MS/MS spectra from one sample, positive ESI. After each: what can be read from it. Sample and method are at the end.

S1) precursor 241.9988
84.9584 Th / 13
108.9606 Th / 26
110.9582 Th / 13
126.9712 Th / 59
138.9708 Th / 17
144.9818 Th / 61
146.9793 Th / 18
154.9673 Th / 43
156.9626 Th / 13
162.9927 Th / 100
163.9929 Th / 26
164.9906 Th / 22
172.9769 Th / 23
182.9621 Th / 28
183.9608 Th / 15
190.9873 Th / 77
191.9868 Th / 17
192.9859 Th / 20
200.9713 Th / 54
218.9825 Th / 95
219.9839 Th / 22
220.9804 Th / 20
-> Likely inorganic or metal-containing ion. Observed at 0.2 min.

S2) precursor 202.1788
70.0650 Th / 9 = C4H8N+
72.0799 Th / 7 = C4H10N+
83.0481 Th / 6 = C5H7O+
84.0419 Th / 9 = C4H6NO+
84.0796 Th / 31 = C5H10N+
85.0630 Th / 16 = C5H9O+
86.0548 Th / 5
95.0590 Th / 8
96.0436 Th / 5
102.0897 Th / 100 = C5H12NO+
108.0418 Th / 9
108.0804 Th / 6 = C7H10N+ (loss of C4H14O2)
123.1166 Th / 6 = C9H15+ (loss of C2H9NO2)
124.0377 Th / 29
129.1022 Th / 6
138.9612 Th / 6
142.0835 Th / 7
148.9601 Th / 9
156.9733 Th / 14
184.1319 Th / 7
200.1267 Th / 9
202.1792 Th / 22 = precursor
-> C11H24NO2+; most likely C11H23NO2 as [M+H]+. No structure assigned. Observed at 0.3 min.
Ranked candidates for C11H23NO2 [M+H]+: 4-Hydroxy-1-(2-hydroxyethyl)-2,2,6,6-tetramethylpiperidine, CC1(C)CC(O)CC(C)(C)N1CCO: 0.47 | other: 0.53

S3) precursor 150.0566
61.0112 Th / 38 = C2H5S+ (loss of C3H7NO2)
72.0014 Th / 7
74.0231 Th / 10 = C2H4NO2+ (loss of C3H8S)
80.0492 Th / 8 = C5H6N+ (loss of H6O2S)
84.0431 Th / 100 = C4H6NO+ (loss of CH6OS)
84.0799 Th / 5 = C5H10N+ (loss of H2O2S)
85.0273 Th / 7 = C4H5O2+ (loss of CH7NS)
85.0469 Th / 12
85.0781 Th / 5
87.0247 Th / 13 = C4H7S+ (loss of CH5NO2)
93.0550 Th / 6
102.0536 Th / 18 = C4H8NO2+ (loss of CH4S)
104.0513 Th / 9 = C4H10NS+ (loss of CH2O2)
105.0006 Th / 7 = C3H5O2S+ (loss of C2H7N)
107.0733 Th / 6
108.0414 Th / 7
110.0334 Th / 41
121.0750 Th / 5
133.0296 Th / 22 = C5H9O2S+ (loss of NH3)
133.0490 Th / 8
135.0281 Th / 25
136.0128 Th / 10
-> Ion formula probably C5H12NO2S+. This scan alone may not settle the call. Observed at 0.3 min.

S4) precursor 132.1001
69.0689 Th / 20 = C5H9+ (loss of CH5NO2)
70.0636 Th / 3
73.0657 Th / 4 = C4H9O+ (loss of C2H5NO)
84.0788 Th / 8 = C5H10N+ (loss of CH4O2)
85.0088 Th / 8
86.0950 Th / 100 = C5H12N+ (loss of CH2O2)
87.0980 Th / 7
112.0195 Th / 40
113.0270 Th / 12
114.0172 Th / 4
123.0784 Th / 13
126.0348 Th / 3
-> C6H14NO2+; most likely C6H13NO2 as [M+H]+. No structure assigned. Observed at 0.3 min.
Ranked candidates for C6H13NO2 [M+H]+: Leucine, CC(C)CC(N)C(=O)O: 0.14 | Isoleucine, CCC(C)C(N)C(=O)O: 0.07 | Norleucine, CCCCC(N)C(=O)O: 0.06 | other: 0.73

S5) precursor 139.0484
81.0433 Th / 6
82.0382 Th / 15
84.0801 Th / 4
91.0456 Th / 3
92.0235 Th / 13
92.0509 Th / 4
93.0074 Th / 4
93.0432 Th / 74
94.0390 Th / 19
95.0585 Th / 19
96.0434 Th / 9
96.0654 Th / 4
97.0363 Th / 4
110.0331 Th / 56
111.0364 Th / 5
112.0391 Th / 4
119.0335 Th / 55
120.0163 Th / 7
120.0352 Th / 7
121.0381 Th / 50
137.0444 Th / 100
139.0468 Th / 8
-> C6H7N2O2+; most likely C6H6N2O2 as [M+H]+. No structure assigned. Some main peaks are unassigned, so the spectrum may be mixed. Observed at 0.3 min.

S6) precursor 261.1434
84.0426 Th / 11 = C4H6NO+
84.0796 Th / 53 = C5H10N+
86.0956 Th / 100 = C5H12N+
98.0938 Th / 10 = C6H12N+
100.0198 Th / 18
110.0683 Th / 9
119.0479 Th / 10 = C8H7O+
122.0693 Th / 41
123.0415 Th / 12 = C7H7O2+
128.1043 Th / 10 = C7H14NO+
129.0986 Th / 10
130.0484 Th / 11 = C5H8NO3+
130.0836 Th / 13 = C6H12NO2+
132.0996 Th / 69 = C6H14NO2+
136.0744 Th / 35 = C8H10NO+
144.0455 Th / 9
145.0728 Th / 9 = C9H9N2+
146.0930 Th / 12
148.0593 Th / 13 = C5H10NO4+
154.0866 Th / 10
182.1167 Th / 11 = C10H16NO2+ (loss of CH5NO3)
200.1266 Th / 45 = C10H18NO3+ (loss of CH3NO2)
-> C11H21N2O5+; most likely C11H20N2O5 as [M+H]+. No structure assigned. Observed at 0.4 min.

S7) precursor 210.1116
70.0649 Th / 7 = C4H8N+
84.0798 Th / 7 = C5H10N+
86.0952 Th / 100 = C5H12N+
87.0978 Th / 9
101.0589 Th / 8 = C5H9O2+
109.0741 Th / 12
110.0584 Th / 67 = C6H8NO+
112.0377 Th / 21 = C5H6NO2+ (loss of C6H10O)
120.0782 Th / 9 = C8H10N+ (loss of C3H6O3)
121.0700 Th / 6
125.0705 Th / 9
126.0518 Th / 9 = C6H8NO2+ (loss of C5H8O)
132.0999 Th / 49
135.0889 Th / 7
146.0571 Th / 11 = C9H8NO+ (loss of C2H8O2)
147.0885 Th / 7
148.0757 Th / 8 = C9H10NO+ (loss of C2H6O2)
164.0698 Th / 15 = C9H10NO2+ (loss of C2H6O)
166.0484 Th / 12 = C8H8NO3+ (loss of C3H8)
166.0876 Th / 6
194.0899 Th / 6
210.1109 Th / 7 = precursor
-> Ion formula probably C11H16NO3+. Observed at 0.5 min.

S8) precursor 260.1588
83.0597 Th / 37 = C4H7N2+
84.0429 Th / 100 = C4H6NO+
84.0801 Th / 22 = C5H10N+
85.0445 Th / 11
86.0954 Th / 96 = C5H12N+
88.0392 Th / 10 = C3H6NO2+
96.0439 Th / 12 = C5H6NO+
101.0665 Th / 11
110.0693 Th / 10 = C5H8N3+
120.0791 Th / 35 = C8H10N+
123.0412 Th / 24
128.1036 Th / 14
129.0646 Th / 16 = C5H9N2O2+
129.0992 Th / 14 = C6H13N2O+
130.0844 Th / 10 = C6H12NO2+
132.0999 Th / 40 = C6H14NO2+
141.0644 Th / 11 = C6H9N2O2+
143.1169 Th / 18 = C7H15N2O+
186.0882 Th / 15
196.1456 Th / 29
197.1275 Th / 33 = C10H17N2O2+ (loss of CH5NO2)
242.1481 Th / 41 = C11H20N3O3+ (loss of H2O)
-> C11H22N3O4+; most likely C11H21N3O4 as [M+H]+. No structure assigned. This scan alone may not settle the call. Observed at 0.5 min.

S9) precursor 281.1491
84.0804 Th / 4 = C5H10N+
86.0960 Th / 5 = C5H12N+
91.0530 Th / 18 = C7H7+
116.0698 Th / 4 = C5H10NO2+
119.0475 Th / 22 = C8H7O+
120.0797 Th / 4 = C8H10N+
121.0663 Th / 3
123.0424 Th / 13 = C7H7O2+
123.0770 Th / 8
129.1004 Th / 6 = C6H13N2O+
132.0996 Th / 6 = C6H14NO2+
135.0904 Th / 4 = C8H11N2+
136.0742 Th / 100 = C8H10NO+
137.0763 Th / 9
149.1072 Th / 3
157.1302 Th / 3
165.0536 Th / 5 = C9H9O3+
181.0971 Th / 5 = C9H13N2O2+
182.0801 Th / 3
261.1198 Th / 4
279.1361 Th / 7
281.1512 Th / 8
-> [M+H]+ of C14H20N2O4; a weak lead is Tyrosyl-Valine, CC(C)C(NC(=O)C(N)Cc1ccc(O)cc1)C(=O)O or something close to it. Likely class: Carboxylic acids and derivatives. Observed at 0.6 min.
Ranked candidates for C14H20N2O4 [M+H]+: Tyrosyl-Valine, CC(C)C(NC(=O)C(N)Cc1ccc(O)cc1)C(=O)O: 0.52 | Val-Tyr, CC(C)C(N)C(=O)NC(Cc1ccc(O)cc1)C(=O)O: 0.04 | other: 0.44

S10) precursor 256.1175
70.0650 Th / 10 = C4H8N+
84.0437 Th / 7 = C4H6NO+
84.0795 Th / 14 = C5H10N+
86.0942 Th / 17 = C5H12N+
111.0509 Th / 12
126.0528 Th / 85 = C6H8NO2+
126.0921 Th / 7
127.0377 Th / 14 = C6H7O3+
129.1022 Th / 10
137.0594 Th / 10 = C8H9O2+
147.0896 Th / 7
149.1048 Th / 7
152.0587 Th / 12
164.0687 Th / 7 = C9H10NO2+ (loss of C3H8O3)
165.0657 Th / 8
167.0838 Th / 34
192.1011 Th / 36 = C11H14NO2+ (loss of CH2O2 + H2O)
196.0698 Th / 8
210.1113 Th / 100 = C11H16NO3+ (loss of CH2O2)
211.1146 Th / 12
237.1604 Th / 8
256.1179 Th / 41 = precursor
-> Ion formula probably C12H18NO5+. Observed at 0.6 min.

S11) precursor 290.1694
70.0643 Th / 14 = C4H8N+
72.0789 Th / 13 = C4H10N+
84.0798 Th / 13 = C5H10N+
86.0948 Th / 100 = C5H12N+
87.0996 Th / 12
101.0594 Th / 14 = C5H9O2+
116.0667 Th / 12
120.0798 Th / 15 = C8H10N+
128.1055 Th / 12 = C7H14NO+
129.1009 Th / 35 = C6H13N2O+
130.0611 Th / 14
130.0860 Th / 12 = C6H12NO2+
136.0728 Th / 12 = C8H10NO+
143.1166 Th / 42 = C7H15N2O+
159.0893 Th / 17 = C10H11N2+
173.1258 Th / 42 = C8H17N2O2+
180.0675 Th / 10
190.0945 Th / 20 = C10H12N3O+
210.1129 Th / 10
270.1453 Th / 10
288.1227 Th / 11
288.1532 Th / 17
-> C12H24N3O5+; most likely C12H23N3O5 as [M+H]+. No structure assigned. This scan alone may not settle the call. Observed at 0.7 min.

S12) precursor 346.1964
70.0642 Th / 13 = C4H8N+
72.0800 Th / 18 = C4H10N+
84.0433 Th / 19 = C4H6NO+
84.0795 Th / 21 = C5H10N+
86.0953 Th / 100 = C5H12N+
102.0549 Th / 18 = C4H8NO2+
104.0510 Th / 11
105.0643 Th / 14 = C3H9N2O2+
110.0661 Th / 12
116.0703 Th / 16 = C5H10NO2+
120.0788 Th / 17 = C8H10N+
126.0550 Th / 13 = C6H8NO2+
129.0993 Th / 17 = C6H13N2O+
132.1002 Th / 25 = C6H14NO2+
136.0746 Th / 16 = C8H10NO+
153.0651 Th / 11 = C7H9N2O2+
166.0491 Th / 11 = C8H8NO3+
185.1633 Th / 43 = C10H21N2O+
199.1007 Th / 11
200.1309 Th / 12
201.1232 Th / 37
217.1106 Th / 11
-> Ion formula probably C15H28N3O6+. Observed at 0.7 min.
Ranked candidates for C15H27N3O6 [M+H]+: Leu-Val-Asp, CC(C)CC(N)C(=O)NC(C(=O)NC(CC(=O)O)C(=O)O)C(C)C: 0.12 | Asp-Ile-Val, CCC(C)C(NC(=O)C(N)CC(=O)O)C(=O)NC(C(=O)O)C(C)C: 0.09 | Ile-Val-Asp, CCC(C)C(N)C(=O)NC(C(=O)NC(CC(=O)O)C(=O)O)C(C)C: 0.08 | Leu-Asp-Val, CC(C)CC(N)C(=O)NC(CC(=O)O)C(=O)NC(C(=O)O)C(C)C: 0.06 | CCCC(N)C(=O)NC(CC(C)C)C(=O)NC(CC(=O)O)C(=O)O (in silico): 0.04 | other: 0.61

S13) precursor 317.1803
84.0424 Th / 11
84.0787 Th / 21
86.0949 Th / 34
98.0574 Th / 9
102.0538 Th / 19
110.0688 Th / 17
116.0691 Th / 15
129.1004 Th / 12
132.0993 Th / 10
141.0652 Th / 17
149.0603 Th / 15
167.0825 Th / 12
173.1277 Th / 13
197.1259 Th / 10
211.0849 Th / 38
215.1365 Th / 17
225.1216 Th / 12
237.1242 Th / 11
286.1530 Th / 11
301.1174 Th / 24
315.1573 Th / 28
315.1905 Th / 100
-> Ion formula C13H25N4O5+; adduct and structure open. This scan alone may not settle the call. Observed at 0.7 min.

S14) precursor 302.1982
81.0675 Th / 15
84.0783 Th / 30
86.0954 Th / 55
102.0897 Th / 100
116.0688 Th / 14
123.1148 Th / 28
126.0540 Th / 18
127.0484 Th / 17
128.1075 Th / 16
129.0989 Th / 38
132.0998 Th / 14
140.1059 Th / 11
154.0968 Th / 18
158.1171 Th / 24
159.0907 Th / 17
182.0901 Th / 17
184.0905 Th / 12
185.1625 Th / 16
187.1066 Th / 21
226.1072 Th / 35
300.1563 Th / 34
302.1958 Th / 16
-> Low-mass fragments fit 86.0954 C5H12N+, 84.0783 C5H10N+. Commonly read as 86.0954 (leucine or isoleucine immonium), 84.0783 (lysine or pipecolate immonium), though other structures fit. No confident formula. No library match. Observed at 0.8 min.

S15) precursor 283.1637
83.0579 Th / 25 = C4H7N2+
101.0569 Th / 9 = C5H9O2+
110.0695 Th / 16
118.0628 Th / 9 = C8H8N+
120.0787 Th / 9 = C8H10N+
124.0851 Th / 14
125.0680 Th / 11 = C6H9N2O+
136.0723 Th / 11
137.0729 Th / 7
142.0968 Th / 10
144.0783 Th / 12 = C10H10N+
146.0581 Th / 58 = C9H8NO+
147.0614 Th / 6
164.0670 Th / 6 = C9H10NO2+
165.0993 Th / 7 = C9H13N2O+
182.0820 Th / 7
183.1117 Th / 60 = C9H15N2O2+
188.0692 Th / 67 = C11H10NO2+ (loss of C3H13NO2)
205.0975 Th / 10
248.1738 Th / 7
266.1861 Th / 12
283.1647 Th / 100 = precursor
-> Ion formula probably C14H23N2O4+. This scan alone may not settle the call. Observed at 0.9 min.

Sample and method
Organism: Homo sapiens
Instrument: maXis
Preparation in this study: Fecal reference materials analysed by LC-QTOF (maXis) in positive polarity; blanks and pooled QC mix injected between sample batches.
Material: homogenized human fecal material
Method: positive polarity, maXis Q-TOF
Dataset: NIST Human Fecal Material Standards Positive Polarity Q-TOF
